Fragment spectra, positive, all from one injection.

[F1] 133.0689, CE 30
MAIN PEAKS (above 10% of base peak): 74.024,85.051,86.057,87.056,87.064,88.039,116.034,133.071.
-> Neutral losses: CH2O2 to 87.064. The spectrum may be mixed. Retention time: 532 s.

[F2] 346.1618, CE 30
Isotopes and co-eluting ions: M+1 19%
MAIN PEAKS (above 10% of base peak): 70.065 [C4H8N+],199.108 [C9H15N2O3+],227.103 [C10H15N2O4+],231.098 [C9H15N2O5+],346.162 [precursor]. OTHER PEAKS (below 10%): 213.088 [C9H13N2O4+],328.152 [C14H22N3O6+ (loss of H2O)].
-> Tentatively Pro-Glu-Thr, CC(O)C(NC(=O)C(CCC(=O)O)NC(=O)C1CCCN1)C(=O)O or a related isomer (C14H23N3O7, [M+H]+). Retention time: 533 s.
Structure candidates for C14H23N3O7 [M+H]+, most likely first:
  Pro-Glu-Thr, CC(O)C(NC(=O)C(CCC(=O)O)NC(=O)C1CCCN1)C(=O)O, p=0.61
  none of these, p=0.39

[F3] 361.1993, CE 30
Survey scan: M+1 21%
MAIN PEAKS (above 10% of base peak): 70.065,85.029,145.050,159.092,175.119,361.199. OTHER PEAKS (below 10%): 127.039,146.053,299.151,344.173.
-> Neutral losses: NH3 to 344.173. Formula candidates: C17H25N6O3+ (score 0.51, explains 69%). The first would be C17H24N6O3 as [M+H]+. If C17H25N6O3+: assigned ions: 344.173 C17H22N5O3+, 299.151 C16H19N4O2+, 175.119 C6H15N4O2+, 159.092 C10H11N2+, 127.039 C6H7O3+, 85.029 C4H5O2+, 70.065 C4H8N+. Retention time: 534 s.

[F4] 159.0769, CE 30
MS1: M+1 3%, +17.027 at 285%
MAIN PEAKS (above 10% of base peak): 70.065 [C4H8N+ (loss of C2H3NO3)],96.053,106.048,113.071 [C5H9N2O+ (loss of CH2O2)],114.055 [C5H8NO2+ (loss of CH3NO)],115.087 [C5H11N2O+ (loss of CO2)],142.004,159.077 [precursor]. OTHER PEAKS (below 10%): 54.042,95.049.
-> C6H11N2O3+; most likely C6H10N2O3 as [M+H]+. No structure assigned. Likely class: Carboxylic acids and derivatives. Retention time: 536 s.
Structure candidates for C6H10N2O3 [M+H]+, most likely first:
  NC(CCCN=C=O)C(=O)O (in silico), p=0.09
  2-oxo-1,3-diazepane-4-carboxylic acid, O=C1NCCCC(C(=O)O)N1, p=0.07
  none of these, p=0.84

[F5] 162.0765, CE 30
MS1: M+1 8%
MAIN PEAKS (above 10% of base peak): 60.045 [C2H6NO+],72.045 [C3H6NO+ (loss of C3H6O3)],84.045 [C4H6NO+ (loss of C2H6O3)],85.029 [C4H5O2+ (loss of C2H7NO2)],97.029 [C5H5O2+ (loss of CH7NO2)],98.060 [C5H8NO+ (loss of CH2O2 + H2O)],126.055 [C6H8NO2+ (loss of 2 H2O)],127.040 [C6H7O3+ (loss of H2O + NH3)],144.066 [C6H10NO3+ (loss of H2O)],162.077 [precursor].
-> Tentatively 2-amino-3,4,5,6-tetrahydroxyhexanal, NC(C=O)C(O)C(O)C(O)CO or a related isomer (C6H13NO5, [M+H-H2O]+). Likely class: Organooxygen compounds. Retention time: 537 s.
Structure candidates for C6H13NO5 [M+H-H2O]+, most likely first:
  Glucosamine, NC1C(O)OC(CO)C(O)C1O, p=0.30
  2-amino-3,4,5,6-tetrahydroxyhexanal, NC(C=O)C(O)C(O)C(O)CO, p=0.16
  3-amino-3-deoxy-glucopyranose, NC1C(O)C(O)OC(CO)C1O, p=0.06
  4-amino-2,3,5,6-tetrahydroxyhexanal, NC(C(O)CO)C(O)C(O)C=O, p=0.06
  4-deoxy-4-amino-beta-glucose, NC1C(CO)OC(O)C(O)C1O, p=0.04
  none of these, p=0.38

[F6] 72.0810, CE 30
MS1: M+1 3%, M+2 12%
MAIN PEAKS (above 10% of base peak): 55.055 [C4H7+ (loss of NH3)],72.081 [precursor]. OTHER PEAKS (below 10%): 57.058.
-> C4H10N+; most likely C4H9N as [M+H]+. No structure assigned. Retention time: 537 s.
Structure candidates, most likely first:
  Pyrrolidine, C1CCNC1 as [M+H]+, p=0.25
  1-amino-2-methylpropan-2-ol, CC(C)(O)CN as [M+H-H2O]+, p=0.05
  none of these, p=0.70

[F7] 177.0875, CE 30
MAIN PEAKS (above 10% of base peak): 60.045 [C2H6NO+],71.069,74.060 [C3H8NO+],85.029 [C4H5O2+ (loss of C2H8N2O2)],90.055 [C3H8NO2+ (loss of C3H5NO2)],95.013 [C5H3O2+ (loss of CH10N2O2)],114.075,159.077 [C6H11N2O3+ (loss of H2O)],160.081,177.088 [precursor].
-> Tentatively H-ser-ala-oh, CC(NC(=O)C(N)CO)C(=O)O or a related isomer (C6H12N2O4, [M+H]+). Likely class: Carboxylic acids and derivatives. The spectrum may be mixed. Retention time: 537 s.
Structure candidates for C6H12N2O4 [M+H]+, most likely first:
  H-ser-ala-oh, CC(NC(=O)C(N)CO)C(=O)O, p=0.55
  none of these, p=0.45

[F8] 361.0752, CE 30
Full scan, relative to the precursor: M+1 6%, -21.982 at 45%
MAIN PEAKS (above 10% of base peak): 85.029 [C4H5O2+],199.022 [C6H8NaO6+],361.075 [precursor]. OTHER PEAKS (below 10%): 86.032,127.039 [C6H7O3+],128.043,145.050 [C6H9O4+],146.053,175.119,185.043 [C6H10NaO5+].
-> Tentatively ascorbyl glucoside, O=C1OC(C(O)CO)C(O)=C1OC1OC(CO)C(O)C(O)C1O or a related isomer (C12H18O11, [M+Na]+). Retention time: 538 s.
Structure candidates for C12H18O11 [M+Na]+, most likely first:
  ascorbyl glucoside, O=C1OC(C(O)CO)C(O)=C1OC1OC(CO)C(O)C(O)C1O, p=0.67
  none of these, p=0.33

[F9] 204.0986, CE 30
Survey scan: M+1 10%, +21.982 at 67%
MAIN PEAKS (above 10% of base peak): 87.056 [C3H7N2O+],99.056 [C4H7N2O+],124.040 [C6H6NO2+ (loss of CH8N2O2)],145.061 [C5H9N2O3+ (loss of C2H5NO)],170.045,187.072 [C7H11N2O4+ (loss of NH3)]. OTHER PEAKS (below 10%): 90.055 [C3H8NO2+],141.066 [C6H9N2O2+ (loss of CH5NO2)],158.093 [C6H12N3O2+ (loss of CH2O2)],169.061 [C7H9N2O3+ (loss of H2O + NH3)].
-> Tentatively Asn-Ala, CC(NC(=O)C(N)CC(N)=O)C(=O)O or a related isomer (C7H13N3O4, [M+H]+). Likely class: Carboxylic acids and derivatives. Retention time: 539 s.
Structure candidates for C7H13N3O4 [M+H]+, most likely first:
  Asn-Ala, CC(NC(=O)C(N)CC(N)=O)C(=O)O, p=0.67
  none of these, p=0.33

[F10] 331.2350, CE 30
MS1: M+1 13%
MAIN PEAKS (above 10% of base peak): 84.081 [C5H10N+],86.097 [C5H12N+],129.103 [C6H13N2O+],130.087 [C6H12NO2+],147.113 [C6H15N2O2+],157.134 [C8H17N2O+],185.129 [C9H17N2O2+],260.198 [C12H26N3O3+ (loss of C3H5NO)],331.235 [precursor]. OTHER PEAKS (below 10%): 101.107 [C5H13N2+].
-> Tentatively alanylisoleucyllysine, CCC(C)C(NC(=O)C(C)N)C(=O)NC(CCCCN)C(=O)O or a related isomer (C15H30N4O4, [M+H]+). Likely class: Polypeptides. Retention time: 539 s.
Structure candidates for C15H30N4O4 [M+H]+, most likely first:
  alanylisoleucyllysine, CCC(C)C(NC(=O)C(C)N)C(=O)NC(CCCCN)C(=O)O, p=0.08
  alanylleucyllysine, CC(C)CC(NC(=O)C(C)N)C(=O)NC(CCCCN)C(=O)O, p=0.06
  none of these, p=0.86

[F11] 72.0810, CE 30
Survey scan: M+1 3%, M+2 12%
MAIN PEAKS (above 10% of base peak): 55.055 [C4H7+ (loss of NH3)],72.081 [precursor]. OTHER PEAKS (below 10%): 57.058.
-> The ion is C4H10N+. Retention time: 541 s.

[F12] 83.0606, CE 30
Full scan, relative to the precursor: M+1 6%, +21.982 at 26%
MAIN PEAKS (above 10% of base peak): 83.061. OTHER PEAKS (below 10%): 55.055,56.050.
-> C4H7N2+; most likely C4H6N2 as [M+H]+. No structure assigned. Retention time: 541 s.

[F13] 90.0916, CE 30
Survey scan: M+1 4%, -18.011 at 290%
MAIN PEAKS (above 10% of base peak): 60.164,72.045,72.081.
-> Tentatively Dimethylethanolamine, CN(C)CCO or a related isomer (C4H11NO, [M+H]+). Retention time: 543 s.

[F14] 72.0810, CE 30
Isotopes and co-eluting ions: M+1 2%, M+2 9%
MAIN PEAKS (above 10% of base peak): 55.055 [C4H7+ (loss of NH3)],72.081 [precursor]. OTHER PEAKS (below 10%): 57.058.
-> The ion is C4H10N+. Retention time: 544 s.

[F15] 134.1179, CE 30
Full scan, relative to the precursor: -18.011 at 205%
MAIN PEAKS (above 10% of base peak): 72.081 [C4H10N+ (loss of C2H6O2)]. OTHER PEAKS (below 10%): 56.229,57.090,96.693,127.299,134.118 [precursor].
-> C6H16NO2+; most likely C6H15NO2 as [M+H]+. No structure assigned. This scan alone may not settle the call. Retention time: 544 s.
Structure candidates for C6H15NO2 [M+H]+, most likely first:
  2-(2-(Dimethylamino)ethoxy)ethanol, CN(C)CCOCCO, p=0.11
  2-(3-amino-2-methylpropoxy)ethanol, CC(CN)COCCO, p=0.04
  none of these, p=0.85

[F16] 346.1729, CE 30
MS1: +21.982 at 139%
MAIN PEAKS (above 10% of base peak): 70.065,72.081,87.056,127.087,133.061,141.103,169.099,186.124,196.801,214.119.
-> Small ions: 141.103 C7H13N2O+, 127.087 C6H11N2O+, 87.056 C3H7N2O+, 72.081 C4H10N+, 70.065 C4H8N+. Formula candidates: C13H24N5O6+ (score 0.25, explains 70%). Retention time: 545 s.

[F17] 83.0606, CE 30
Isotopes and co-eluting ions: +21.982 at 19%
MAIN PEAKS (above 10% of base peak): 83.061 [precursor]. OTHER PEAKS (below 10%): 55.055,56.050 [C3H6N+ (loss of HCN)].
-> C4H7N2+; most likely C4H6N2 as [M+H]+. No structure assigned. Retention time: 545 s.
Structure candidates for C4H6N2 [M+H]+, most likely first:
  Fomepizole, Cc1cn[nH]c1, p=0.35
  4-methylimidazole, Cc1cnc[nH]1, p=0.05
  N-methylpyrazole, Cn1cccn1, p=0.04
  5-methyl-1H-pyrazole, Cc1ccn[nH]1, p=0.03
  1-Methylimidazole, Cn1ccnc1, p=0.03
  none of these, p=0.50

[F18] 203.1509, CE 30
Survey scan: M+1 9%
MAIN PEAKS (above 10% of base peak): 70.065 [C4H8N+],88.087 [C3H10N3+],116.071 [C5H10NO2+ (loss of C3H9N3)],158.129 [C7H16N3O+ (loss of CH3NO)],203.151 [precursor]. OTHER PEAKS (below 10%): 71.061 [C3H7N2+],115.087 [C5H11N2O+ (loss of C3H8N2O)],133.098 [C5H13N2O2+ (loss of C3H6N2)],158.093 [C6H12N3O2+ (loss of C2H7N)],172.109 [C7H14N3O2+ (loss of CH5N)].
-> [M+H]+ of C8H18N4O2; best candidate, uncertain: Symmetric dimethylarginine, CN=C(NC)NCCCC(N)C(=O)O. Likely class: Carboxylic acids and derivatives. Retention time: 545 s.
Structure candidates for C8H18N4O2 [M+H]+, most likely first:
  Symmetric dimethylarginine, CN=C(NC)NCCCC(N)C(=O)O, p=0.53
  N,N-dimethylarginine, [H]N=C(NCCCC(N)C(=O)O)N(C)C, p=0.12
  none of these, p=0.35

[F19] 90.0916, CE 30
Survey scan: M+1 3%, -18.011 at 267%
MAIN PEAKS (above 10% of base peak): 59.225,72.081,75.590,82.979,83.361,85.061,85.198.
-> C4H12NO+; most likely C4H11NO as [M+H]+. No structure assigned. Much of the strong signal is not assigned to this ion. Retention time: 548 s.

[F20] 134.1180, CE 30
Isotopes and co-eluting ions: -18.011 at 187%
MAIN PEAKS (above 10% of base peak): 72.081 [C4H10N+ (loss of C2H6O2)]. OTHER PEAKS (below 10%): 55.392,65.190,83.755,91.406,98.141.
-> C6H16NO2+; most likely C6H15NO2 as [M+H]+. No structure assigned. This scan alone may not settle the call. Retention time: 548 s.

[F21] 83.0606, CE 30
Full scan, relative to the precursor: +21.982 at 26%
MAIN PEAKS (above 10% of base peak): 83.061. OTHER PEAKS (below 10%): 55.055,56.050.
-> C4H7N2+; most likely C4H6N2 as [M+H]+. No structure assigned. Retention time: 548 s.

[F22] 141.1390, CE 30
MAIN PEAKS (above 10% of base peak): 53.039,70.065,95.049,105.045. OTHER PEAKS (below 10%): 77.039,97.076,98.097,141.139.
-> C8H17N2+; most likely C8H16N2 as [M+H]+. No structure assigned. Much of the strong signal is not assigned to this ion. The spectrum may be mixed. Retention time: 549 s.

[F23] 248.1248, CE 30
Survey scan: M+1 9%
MAIN PEAKS (above 10% of base peak): 83.061 [C4H7N2+],84.045 [C4H6NO+],101.071 [C4H9N2O+],102.055 [C4H8NO2+],120.066 [C4H10NO3+],212.104 [C9H14N3O3+ (loss of 2 H2O)],213.088 [C9H13N2O4+ (loss of H2O + NH3)],230.114 [C9H16N3O4+ (loss of H2O)],231.098 [C9H15N2O5+ (loss of NH3)]. OTHER PEAKS (below 10%): 140.071 [C7H10NO2+].
-> Tentatively Glutaminyl-threonine, CC(O)C(NC(=O)C(N)CCC(N)=O)C(=O)O or a related isomer (C9H17N3O5, [M+H]+). Likely class: Carboxylic acids and derivatives. Retention time: 550 s.
Structure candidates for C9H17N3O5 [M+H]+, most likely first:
  Glutaminyl-threonine, CC(O)C(NC(=O)C(N)CCC(N)=O)C(=O)O, p=0.59
  none of these, p=0.41

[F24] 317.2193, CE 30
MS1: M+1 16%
MAIN PEAKS (above 10% of base peak): 84.081 [C5H10N+],129.103 [C6H13N2O+],130.086 [C6H12NO2+],143.118 [C7H15N2O+],147.113 [C6H15N2O2+],186.124 [C8H16N3O2+],317.219 [precursor]. OTHER PEAKS (below 10%): 86.096 [C5H12N+],169.098 [C8H13N2O2+],204.135 [C8H18N3O3+].
-> Tentatively glycylisoleucyllysine, CCC(C)C(NC(=O)CN)C(=O)NC(CCCCN)C(=O)O or a related isomer (C14H28N4O4, [M+H]+). Likely class: Polypeptides. Retention time: 551 s.
Structure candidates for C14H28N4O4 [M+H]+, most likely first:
  glycylisoleucyllysine, CCC(C)C(NC(=O)CN)C(=O)NC(CCCCN)C(=O)O, p=0.09
  glycylleucyllysine, CC(C)CC(NC(=O)CN)C(=O)NC(CCCCN)C(=O)O, p=0.04
  none of these, p=0.87

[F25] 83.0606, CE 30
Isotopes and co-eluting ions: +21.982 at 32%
MAIN PEAKS (above 10% of base peak): 83.061 [precursor]. OTHER PEAKS (below 10%): 55.055,56.050 [C3H6N+ (loss of HCN)].
-> The ion is C4H7N2+. Possibly formed in the source. Retention time: 552 s.

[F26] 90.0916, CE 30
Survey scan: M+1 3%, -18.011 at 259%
MAIN PEAKS (above 10% of base peak): 55.054 [C4H7+ (loss of H2O + NH3)],59.544,72.081 [C4H10N+ (loss of H2O)],86.833.
-> [M+H]+ of C4H11NO, probably Dimethylethanolamine, CN(C)CCO. Likely class: Organonitrogen compounds. This scan alone may not settle the call. Retention time: 552 s.
Structure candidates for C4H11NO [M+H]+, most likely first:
  Dimethylethanolamine, CN(C)CCO, p=0.75
  none of these, p=0.25

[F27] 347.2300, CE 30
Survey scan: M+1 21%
MAIN PEAKS (above 10% of base peak): 84.081 [C5H10N+],86.097 [C5H12N+],129.103 [C6H13N2O+],130.087 [C6H12NO2+],147.113 [C6H15N2O2+],173.129 [C8H17N2O2+],347.230 [precursor]. OTHER PEAKS (below 10%): 87.055 [C3H7N2O+],201.124 [C9H17N2O3+],260.198 [C12H26N3O3+ (loss of C3H5NO2)].
-> Tentatively isoleucylseryllysine, CCC(C)C(N)C(=O)NC(CO)C(=O)NC(CCCCN)C(=O)O or a related isomer (C15H30N4O5, [M+H]+). Likely class: Polypeptides. Retention time: 553 s.

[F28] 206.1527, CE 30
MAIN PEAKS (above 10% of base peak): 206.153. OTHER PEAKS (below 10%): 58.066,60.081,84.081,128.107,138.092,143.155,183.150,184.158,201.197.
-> Small ions: 138.092 C8H12NO+, 128.107 C7H14NO+, 84.081 C5H10N+, 60.081 C3H10N+, 58.066 C3H8N+. Often a marker: 84.081 (lysine or pipecolate immonium); isomers are possible. Retention time: 554 s.

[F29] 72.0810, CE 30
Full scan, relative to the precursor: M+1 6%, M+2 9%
MAIN PEAKS (above 10% of base peak): 55.055 [C4H7+ (loss of NH3)],72.081 [precursor]. OTHER PEAKS (below 10%): 57.058.
-> The ion is C4H10N+. Possibly formed in the source. Retention time: 554 s.

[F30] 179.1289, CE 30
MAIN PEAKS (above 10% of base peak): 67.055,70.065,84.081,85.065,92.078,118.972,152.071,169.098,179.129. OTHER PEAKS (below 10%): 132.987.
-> Small ions: 84.081 C5H10N+, 70.065 C4H8N+. Often a marker: 84.081 (lysine or pipecolate immonium); isomers are possible. Retention time: 555 s.

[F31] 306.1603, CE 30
MAIN PEAKS (above 10% of base peak): 70.065 [C4H8N+],104.053 [C4H10NS+],175.119 [C6H15N4O2+],289.134 [C11H21N4O3S+ (loss of NH3)],306.160 [precursor]. OTHER PEAKS (below 10%): 56.050 [C3H6N+],60.056,112.087 [C5H10N3+],158.092 [C6H12N3O2+],174.070 [C6H12N3OS+].
-> Tentatively methionylarginine, CSCCC(N)C(=O)NC(CCCNC(=N)N)C(=O)O or a related isomer (C11H23N5O3S, [M+H]+). Likely class: Carboxylic acids and derivatives. Retention time: 555 s.
Structure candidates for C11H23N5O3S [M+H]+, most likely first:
  methionylarginine, CSCCC(N)C(=O)NC(CCCNC(=N)N)C(=O)O, p=0.20
  Arginylmethionine, CSCCC(NC(=O)C(N)CCCNC(=N)N)C(=O)O, p=0.10
  none of these, p=0.70

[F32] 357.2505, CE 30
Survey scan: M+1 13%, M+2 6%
MAIN PEAKS (above 10% of base peak): 72.081 [C4H10N+],229.155 [C11H21N2O3+],357.251 [precursor]. OTHER PEAKS (below 10%): 70.065 [C4H8N+],84.081 [C5H10N+],124.076 [C7H10NO+],142.087 [C7H12NO2+],152.071 [C8H10NO2+],170.082 [C8H12NO3+],270.107.
-> C17H33N4O4+; most likely C17H32N4O4 as [M+H]+. No structure assigned. The call may need more than this one scan. Retention time: 555 s.

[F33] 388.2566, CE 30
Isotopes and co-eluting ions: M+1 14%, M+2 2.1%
MAIN PEAKS (above 10% of base peak): 84.081 [C5H10N+],129.103 [C6H13N2O+],130.087 [C6H12NO2+],147.113 [C6H15N2O2+],196.145 [C10H18N3O+],197.129 [C10H17N2O2+],224.140 [C11H18N3O2+],370.246 [C17H32N5O4+ (loss of H2O)],371.230 [C17H31N4O5+ (loss of NH3)],388.256 [precursor].
-> C17H34N5O5+; most likely C17H33N5O5 as [M+H]+. No structure assigned. Likely class: Polypeptides. Retention time: 556 s.
Structure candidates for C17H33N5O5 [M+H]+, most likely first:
  glutaminylleucyllysine, CC(C)CC(NC(=O)C(N)CCC(N)=O)C(=O)NC(CCCCN)C(=O)O, p=0.21
  glutaminylisoleucyllysine, CCC(C)C(NC(=O)C(N)CCC(N)=O)C(=O)NC(CCCCN)C(=O)O, p=0.16
  none of these, p=0.63

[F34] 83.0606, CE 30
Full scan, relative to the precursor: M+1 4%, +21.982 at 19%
MAIN PEAKS (above 10% of base peak): 83.061 [precursor]. OTHER PEAKS (below 10%): 55.055,56.050 [C3H6N+ (loss of HCN)].
-> The ion is C4H7N2+. Possibly formed in the source. Retention time: 556 s.

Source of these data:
Source: Homo sapiens
MS platform: Thermo Q Exactive Plus Orbitrap
Method: HILIC, positive mode
Time: time point 5
Material: jejunum lumen supernatant
This injection: factor: Time point 5
Data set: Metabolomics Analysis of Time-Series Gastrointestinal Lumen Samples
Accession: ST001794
